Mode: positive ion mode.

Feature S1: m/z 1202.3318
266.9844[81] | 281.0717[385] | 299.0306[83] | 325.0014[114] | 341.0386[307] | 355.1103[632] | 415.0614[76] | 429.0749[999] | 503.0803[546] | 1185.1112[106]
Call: Likely siloxane background ion. This scan alone may not settle the call. Estimated probability 0.93. RT 1553 s.

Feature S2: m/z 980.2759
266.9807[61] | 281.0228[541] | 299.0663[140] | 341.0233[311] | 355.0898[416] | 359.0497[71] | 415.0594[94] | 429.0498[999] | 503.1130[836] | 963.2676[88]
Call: Likely siloxane background ion. This scan alone may not settle the call. Estimated probability 0.93. RT 1493 s.

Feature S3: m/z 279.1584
149.0233[999] = C8H5O3+ (loss of C8H18O) | 279.1564[110] = precursor
Call: C16H23O4+; most likely C16H22O4 as [M+H]+. No structure assigned. Likely class: Benzene and substituted derivatives. This scan alone may not settle the call. Estimated probability 0.88. RT 1522 s.
Possible structures for C16H22O4 [M+H]+ (probability): Diisobutyl phthalate, CC(C)COC(=O)c1ccccc1C(=O)OCC(C)C 0.27; Dibutyl phthalate, CCCCOC(=O)c1ccccc1C(=O)OCCCC 0.07; Octyl hydrogen phthalate, CCCCCCCCOC(=O)c1ccccc1C(=O)O 0.06; something else 0.60

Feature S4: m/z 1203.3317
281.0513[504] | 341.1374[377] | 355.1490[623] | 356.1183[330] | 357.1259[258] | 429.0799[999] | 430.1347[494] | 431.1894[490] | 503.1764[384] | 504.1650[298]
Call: Likely siloxane background ion. This scan alone may not settle the call. Estimated probability 0.93. RT 1561 s.

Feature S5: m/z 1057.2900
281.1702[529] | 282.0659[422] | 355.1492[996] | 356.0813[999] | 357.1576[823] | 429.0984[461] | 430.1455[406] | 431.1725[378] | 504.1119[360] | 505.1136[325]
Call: Likely siloxane background ion. This scan alone may not settle the call. Estimated probability 0.91. RT 1521 s.

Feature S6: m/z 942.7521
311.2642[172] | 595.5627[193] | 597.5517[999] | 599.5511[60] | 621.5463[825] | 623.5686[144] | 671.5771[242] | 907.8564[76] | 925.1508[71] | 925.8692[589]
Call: Ion formula probably C61H100NO6+. RT 1587 s.

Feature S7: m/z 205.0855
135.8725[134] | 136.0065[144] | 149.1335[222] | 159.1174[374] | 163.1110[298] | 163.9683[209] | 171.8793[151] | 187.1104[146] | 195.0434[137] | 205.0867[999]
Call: Ion formula probably C12H13O3+. This scan alone may not settle the call. RT 1579 s.

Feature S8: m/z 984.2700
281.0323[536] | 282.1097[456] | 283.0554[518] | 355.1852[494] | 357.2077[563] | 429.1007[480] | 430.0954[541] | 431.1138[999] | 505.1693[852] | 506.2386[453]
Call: Likely siloxane background ion. This scan alone may not settle the call. Estimated probability 0.93. RT 1493 s.

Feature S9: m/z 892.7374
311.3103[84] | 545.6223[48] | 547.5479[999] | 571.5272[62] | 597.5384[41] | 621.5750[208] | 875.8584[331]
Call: Ion formula C57H98NO6+; adduct and structure open. This scan alone may not settle the call. RT 1583 s.

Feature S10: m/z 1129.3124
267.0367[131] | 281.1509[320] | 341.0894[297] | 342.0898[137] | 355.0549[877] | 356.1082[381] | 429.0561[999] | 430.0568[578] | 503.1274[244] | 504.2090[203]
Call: Likely siloxane background ion. This scan alone may not settle the call. Estimated probability 0.93. RT 1540 s.

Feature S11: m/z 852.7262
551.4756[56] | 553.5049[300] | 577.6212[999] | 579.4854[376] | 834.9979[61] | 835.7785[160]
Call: Ion formula C51H98NO8+; adduct and structure open. This scan alone may not settle the call. RT 1549 s.

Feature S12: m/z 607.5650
95.0854[849] = C7H11+ | 97.1010[395] = C7H13+ | 109.1012[619] = C8H13+ | 111.1169[224] = C8H15+ | 123.1170[358] = C9H15+ | 137.1328[167] = C10H17+ | 151.1483[64] = C11H19+ | 249.2581[72] = C18H33+ | 267.2685[206] = C18H35O+ | 607.5665[999] = precursor
Call: Ion formula C39H75O4+; adduct and structure open. Estimated probability 1.00. RT 1508 s.

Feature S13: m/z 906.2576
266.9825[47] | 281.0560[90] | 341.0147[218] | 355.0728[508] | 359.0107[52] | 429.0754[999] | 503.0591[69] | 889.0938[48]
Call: Likely siloxane background ion. This scan alone may not settle the call. Estimated probability 0.93. RT 1453 s.

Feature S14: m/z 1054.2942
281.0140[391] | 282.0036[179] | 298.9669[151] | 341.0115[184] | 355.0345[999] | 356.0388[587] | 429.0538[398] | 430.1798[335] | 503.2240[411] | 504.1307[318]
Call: Likely siloxane background ion. This scan alone may not settle the call. Estimated probability 0.93. RT 1520 s.

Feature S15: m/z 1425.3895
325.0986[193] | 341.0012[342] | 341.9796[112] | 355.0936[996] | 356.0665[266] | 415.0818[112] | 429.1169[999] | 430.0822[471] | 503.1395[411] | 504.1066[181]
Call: Likely siloxane background ion. This scan alone may not settle the call. Estimated probability 0.93. RT 1604 s.

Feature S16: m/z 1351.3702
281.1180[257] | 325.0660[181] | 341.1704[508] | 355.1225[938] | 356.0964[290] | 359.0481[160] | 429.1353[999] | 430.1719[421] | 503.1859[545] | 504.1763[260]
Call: Likely siloxane background ion. This scan alone may not settle the call. Estimated probability 0.93. RT 1598 s.

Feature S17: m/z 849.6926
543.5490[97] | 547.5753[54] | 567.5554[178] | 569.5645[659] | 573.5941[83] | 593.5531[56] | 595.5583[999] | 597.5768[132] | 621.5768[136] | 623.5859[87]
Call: Ion formula C53H94NaO6+; adduct and structure open. This scan alone may not settle the call. RT 1616 s.

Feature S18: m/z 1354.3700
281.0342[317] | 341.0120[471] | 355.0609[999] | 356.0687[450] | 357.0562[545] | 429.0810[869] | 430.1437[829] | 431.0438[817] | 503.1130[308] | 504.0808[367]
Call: Likely siloxane background ion. This scan alone may not settle the call. Estimated probability 0.93. RT 1589 s.

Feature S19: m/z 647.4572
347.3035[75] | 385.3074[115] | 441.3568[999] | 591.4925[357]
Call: Ion formula C42H64O3P+; adduct and structure open. This scan alone may not settle the call. RT 1485 s.

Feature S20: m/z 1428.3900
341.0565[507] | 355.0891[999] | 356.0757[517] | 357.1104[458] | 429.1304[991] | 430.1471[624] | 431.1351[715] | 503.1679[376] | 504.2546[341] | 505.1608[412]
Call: Likely siloxane background ion. This scan alone may not settle the call. Estimated probability 0.93. RT 1605 s.

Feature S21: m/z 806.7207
507.4989[200] | 521.5566[394] | 533.6060[135] | 535.5331[999] | 547.5458[333] = C37H71O2+ | 549.5453[110] | 561.5537[266] | 563.5573[154] | 575.5642[60] | 789.7921[198]
Call: Ion formula probably C50H96NO6+. Estimated probability 0.69. RT 1618 s.

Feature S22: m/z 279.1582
149.0232[999] = C8H5O3+ (loss of C8H18O) | 279.1559[128] = precursor
Call: C16H23O4+; most likely C16H22O4 as [M+H]+. No structure assigned. Estimated probability 0.81. RT 1547 s.
Possible structures for C16H22O4 [M+H]+ (probability): Octyl hydrogen phthalate, CCCCCCCCOC(=O)c1ccccc1C(=O)O 0.26; Diisobutyl phthalate, CC(C)COC(=O)c1ccccc1C(=O)OCC(C)C 0.07; Dibutyl phthalate, CCCCOC(=O)c1ccccc1C(=O)OCCCC 0.07; something else 0.60

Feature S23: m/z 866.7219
311.2360[75] = C22H31O+ | 519.4996[57] | 521.4933[999] = C34H65O3+ | 545.4790[97] = C32H65O6+ | 571.5042[51] | 593.5109[44] | 595.4852[117] | 597.5284[49] | 621.5326[98] | 849.7608[349]
Call: Ion formula probably C55H96NO6+. RT 1584 s.

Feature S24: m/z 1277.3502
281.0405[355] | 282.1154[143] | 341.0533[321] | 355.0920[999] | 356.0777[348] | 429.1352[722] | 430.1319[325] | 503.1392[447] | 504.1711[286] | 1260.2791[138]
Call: Likely siloxane background ion. This scan alone may not settle the call. Estimated probability 0.93. RT 1572 s.

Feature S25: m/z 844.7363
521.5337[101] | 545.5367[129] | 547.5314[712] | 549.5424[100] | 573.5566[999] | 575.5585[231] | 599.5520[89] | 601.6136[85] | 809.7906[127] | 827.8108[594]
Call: Ion formula probably C53H98NO6+. This scan alone may not settle the call. RT 1617 s.

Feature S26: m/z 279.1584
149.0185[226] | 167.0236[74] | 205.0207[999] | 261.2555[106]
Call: Ion formula C16H23O4+; adduct and structure open. This scan alone may not settle the call. Some main peaks are unassigned, so the spectrum may be mixed. RT 1430 s.

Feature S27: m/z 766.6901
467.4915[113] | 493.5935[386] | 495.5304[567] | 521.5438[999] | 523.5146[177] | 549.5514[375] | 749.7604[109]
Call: Ion formula probably C47H92NO6+. This scan alone may not settle the call. RT 1600 s.

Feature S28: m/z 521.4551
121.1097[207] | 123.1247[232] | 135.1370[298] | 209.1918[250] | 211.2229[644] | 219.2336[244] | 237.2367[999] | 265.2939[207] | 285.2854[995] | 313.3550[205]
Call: Ion formula probably C33H61O4+. This scan alone may not settle the call. Some main peaks are unassigned, so the spectrum may be mixed. RT 1603 s.

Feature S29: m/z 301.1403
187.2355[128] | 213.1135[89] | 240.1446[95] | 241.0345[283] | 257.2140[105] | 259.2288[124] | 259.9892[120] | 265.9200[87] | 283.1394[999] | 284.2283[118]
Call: Ion formula probably C16H22NaO4+. This scan alone may not settle the call. Some main peaks are unassigned, so the spectrum may be mixed. RT 1559 s.

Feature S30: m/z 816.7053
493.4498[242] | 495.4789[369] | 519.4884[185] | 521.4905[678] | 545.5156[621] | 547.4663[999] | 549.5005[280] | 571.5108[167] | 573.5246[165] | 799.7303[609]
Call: Ion formula probably C51H94NO6+. RT 1596 s.

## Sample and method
Species: Homo sapiens
Acquired on: LTQ Orbitrap Velos
Sample metadata: treatment: mock infection (no virus); material: hepatocarcinoma cell line cells; extract: chloroform/methanol lipid phase (MPLEx); method: lipidomics LC-MS/MS positive mode, LTQ Orbitrap Velos; time: 8 h
Project: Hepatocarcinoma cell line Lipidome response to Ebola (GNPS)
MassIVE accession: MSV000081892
